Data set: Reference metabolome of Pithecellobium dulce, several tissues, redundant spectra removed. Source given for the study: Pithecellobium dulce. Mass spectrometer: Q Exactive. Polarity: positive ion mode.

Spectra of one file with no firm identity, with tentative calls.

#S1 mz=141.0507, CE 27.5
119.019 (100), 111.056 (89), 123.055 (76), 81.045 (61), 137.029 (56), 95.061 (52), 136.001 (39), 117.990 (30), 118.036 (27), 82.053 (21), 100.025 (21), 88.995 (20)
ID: Unassigned.

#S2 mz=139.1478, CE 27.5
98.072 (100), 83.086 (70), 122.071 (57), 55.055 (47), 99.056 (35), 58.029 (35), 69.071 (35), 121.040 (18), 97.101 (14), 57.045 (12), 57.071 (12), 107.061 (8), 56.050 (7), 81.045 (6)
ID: Ion formula probably C10H19+. Much of the strong signal is not assigned to this ion.

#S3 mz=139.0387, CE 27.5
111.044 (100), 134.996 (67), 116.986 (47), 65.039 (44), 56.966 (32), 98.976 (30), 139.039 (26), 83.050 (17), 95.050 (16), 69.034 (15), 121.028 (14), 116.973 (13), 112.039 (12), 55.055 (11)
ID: Ion C7H7O3+, likely [M+H]+ of C7H6O3; structure open. Confidence 0.78.
Peak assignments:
  55.055 = C4H7+ loss of C3O3
  65.039 = C5H5+ loss of C2H2O3
  69.034 = C4H5O+ loss of C3H2O2
  83.050 = C5H7O+ loss of C2O2
  95.050 = C6H7O+ loss of CO2
  111.044 = C6H7O2+ loss of CO
  121.028 = C7H5O2+ loss of H2O
  139.039 = C7H7O3+ (precursor)
Structure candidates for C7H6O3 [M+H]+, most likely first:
  3,6-dihydroxycyclohepta-2,4,6-trien-1-one, O=c1cc(O)ccc(O)c1 (0.28)
  2-hydroxy-5-methylcyclohexa-2,5-diene-1,4-dione, CC1=CC(=O)C(O)=CC1=O (0.09)
  none of these (0.63)

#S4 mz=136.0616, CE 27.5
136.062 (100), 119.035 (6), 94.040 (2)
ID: The ion is C5H6N5+. Confidence 1.00.
Peak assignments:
  94.040 = C4H4N3+ loss of CH2N2
  119.035 = C5H3N4+ loss of NH3
  136.062 = C5H6N5+ (precursor)

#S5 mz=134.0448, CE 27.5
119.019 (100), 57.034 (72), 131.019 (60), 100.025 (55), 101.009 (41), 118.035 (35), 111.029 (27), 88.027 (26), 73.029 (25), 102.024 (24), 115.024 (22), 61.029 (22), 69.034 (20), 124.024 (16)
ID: Small ions: 73.029 C3H5O2+, 69.034 C4H5O+.

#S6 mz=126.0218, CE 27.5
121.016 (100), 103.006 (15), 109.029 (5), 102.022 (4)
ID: Probably not a sample metabolite as such: calcium adduct ion, CaC4H8NO+. Confidence 0.69.

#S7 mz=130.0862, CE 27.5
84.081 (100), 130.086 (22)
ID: Ion C6H12NO2+, likely [M+H]+ of C6H11NO2; structure open. Confidence 0.90.
Peak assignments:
  84.081 = C5H10N+ loss of CH2O2
  130.086 = C6H12NO2+ (precursor)
Structure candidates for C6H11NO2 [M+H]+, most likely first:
  Pipecolic acid, O=C(O)C1CCCCN1 (0.19)
  2-(aziridin-1-yl)butanoic acid, CCC(C(=O)O)N1CC1 (0.04)
  none of these (0.77)

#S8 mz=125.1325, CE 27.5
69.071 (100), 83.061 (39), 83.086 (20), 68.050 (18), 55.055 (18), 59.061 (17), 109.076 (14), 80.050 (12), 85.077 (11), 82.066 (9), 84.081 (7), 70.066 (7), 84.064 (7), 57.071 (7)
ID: Ion formula probably C9H17+. Confidence 0.63.
Peak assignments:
  55.055 = C4H7+ loss of C5H10
  57.071 = C4H9+ loss of C5H8
  69.071 = C5H9+ loss of C4H8
  83.086 = C6H11+ loss of C3H6

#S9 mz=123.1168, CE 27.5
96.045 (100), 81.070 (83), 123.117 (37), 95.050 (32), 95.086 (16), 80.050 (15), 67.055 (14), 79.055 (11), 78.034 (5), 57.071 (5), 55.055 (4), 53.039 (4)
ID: The ion is C9H15+.

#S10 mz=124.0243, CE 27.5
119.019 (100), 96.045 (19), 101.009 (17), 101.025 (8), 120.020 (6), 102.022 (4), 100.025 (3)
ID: Probably not a sample metabolite as such: magnesium adduct ion, MgC4H6NO2+. Confidence 0.91.

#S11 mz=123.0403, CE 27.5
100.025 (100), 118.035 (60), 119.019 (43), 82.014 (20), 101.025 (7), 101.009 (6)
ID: Probably not a sample metabolite as such: magnesium adduct ion, MgC4H7N2O+. Confidence 0.82.

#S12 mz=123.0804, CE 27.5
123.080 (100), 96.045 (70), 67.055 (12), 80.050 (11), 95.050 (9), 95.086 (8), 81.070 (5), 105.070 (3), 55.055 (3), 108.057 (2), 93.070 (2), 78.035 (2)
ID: Ion C8H11O+, likely [M+H]+ of C8H10O; structure open.

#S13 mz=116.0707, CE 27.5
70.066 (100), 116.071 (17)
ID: Best structure, with high confidence: Proline, O=C(O)C1CCCN1 (C5H9NO2, [M+H]+). Likely class: Carboxylic acids and derivatives. Confidence 0.92.
Peak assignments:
  70.066 = C4H8N+ pyrrolinium (proline/pyrrolidine immonium)
  116.071 = C5H10NO2+ (precursor)
Structure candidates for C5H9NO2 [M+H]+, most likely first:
  Proline, O=C(O)C1CCCN1 (0.92)
  none of these (0.08)

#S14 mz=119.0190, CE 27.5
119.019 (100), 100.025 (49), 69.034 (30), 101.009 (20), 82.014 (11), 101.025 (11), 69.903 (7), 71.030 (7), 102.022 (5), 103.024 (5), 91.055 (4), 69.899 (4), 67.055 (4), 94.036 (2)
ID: Probably not a sample metabolite as such: magnesium adduct ion, MgC2H7O4+. Confidence 0.61.

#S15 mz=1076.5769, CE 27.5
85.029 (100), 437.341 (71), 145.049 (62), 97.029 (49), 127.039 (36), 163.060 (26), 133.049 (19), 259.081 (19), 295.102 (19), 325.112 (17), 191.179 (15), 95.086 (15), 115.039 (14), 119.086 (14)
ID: Ion formula probably C56H86NO19+. Confidence 0.62.
Peak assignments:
  85.029 = C4H5O2+
  95.086 = C7H11+
  97.029 = C5H5O2+
  115.039 = C5H7O3+
  119.086 = C9H11+
  127.039 = C6H7O3+
  133.049 = C5H9O4+
  145.049 = C6H9O4+
  163.060 = C6H11O5+
  191.179 = C14H23+
  259.081 = C11H15O7+
  295.102 = C11H19O9+
  325.112 = C12H21O10+
  437.341 = C30H45O2+
Structure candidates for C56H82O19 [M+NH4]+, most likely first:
  CC1OC(OC2C(CO)OC(OC3C(O)CC4(C)C(CCC5(C)C4CC=C4C6CC(C)(C)C(OC(=O)C=Cc7ccccc7)CC6(C(=O)O)CCC45C)C3(C)C)C(OC3OCC(O)C(O)C3O)C2O)C(O)C(O)C1O (0.14)
  none of these (0.86)

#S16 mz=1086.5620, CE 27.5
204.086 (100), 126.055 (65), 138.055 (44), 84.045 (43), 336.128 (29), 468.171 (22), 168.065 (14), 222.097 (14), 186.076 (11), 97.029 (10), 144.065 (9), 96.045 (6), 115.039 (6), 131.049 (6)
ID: [M+H]+ of C57H83NO19; a weak lead is Acacioside b, CC(=O)NC1C(OC2CCC3(C)C(CCC4(C)C3CC=C3C5CC(C)(C)C(OC(=O)C=Cc6ccccc6)CC5(C(=O)O)C(O)CC34C)C2(C)C)OC(COC2OCC(O)C(O)C2OC2OCC(O)C(O)C2O)C(O)C1O or something close to it. Likely class: Prenol lipids. Confidence 0.68.
Peak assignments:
  84.045 = C4H6NO+
  96.045 = C5H6NO+
  97.029 = C5H5O2+
  115.039 = C5H7O3+
  126.055 = C6H8NO2+
  131.049 = C9H7O+
  138.055 = C7H8NO2+
  144.065 = C6H10NO3+
  168.065 = C8H10NO3+
  186.076 = C8H12NO4+
  204.086 = C8H14NO5+
  222.097 = C8H16NO6+
  336.128 = C13H22NO9+
  468.171 = C18H30NO13+
Structure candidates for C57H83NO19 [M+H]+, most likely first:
  Acacioside b, CC(=O)NC1C(OC2CCC3(C)C(CCC4(C)C3CC=C3C5CC(C)(C)C(OC(=O)C=Cc6ccccc6)CC5(C(=O)O)C(O)CC34C)C2(C)C)OC(COC2OCC(O)C(O)C2OC2OCC(O)C(O)C2O)C(O)C1O (0.68)
  none of these (0.32)

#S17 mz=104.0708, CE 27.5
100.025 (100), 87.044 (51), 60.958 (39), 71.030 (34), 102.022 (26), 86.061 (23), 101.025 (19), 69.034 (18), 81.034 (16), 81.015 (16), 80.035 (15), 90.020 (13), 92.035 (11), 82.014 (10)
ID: Ion formula probably C4H10NO2+. Much of the strong signal is not assigned to this ion.

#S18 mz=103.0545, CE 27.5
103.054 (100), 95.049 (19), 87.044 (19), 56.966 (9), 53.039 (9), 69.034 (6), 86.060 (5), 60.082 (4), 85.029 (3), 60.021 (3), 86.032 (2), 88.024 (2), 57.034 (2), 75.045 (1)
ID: Ion formula probably C8H7+. The call may need more than this one scan.

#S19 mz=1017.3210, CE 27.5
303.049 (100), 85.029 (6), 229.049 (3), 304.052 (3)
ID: Ion formula probably C48H57O24+. Confidence 0.79.
Peak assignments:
  85.029 = C4H5O2+
  303.049 = C15H11O7+
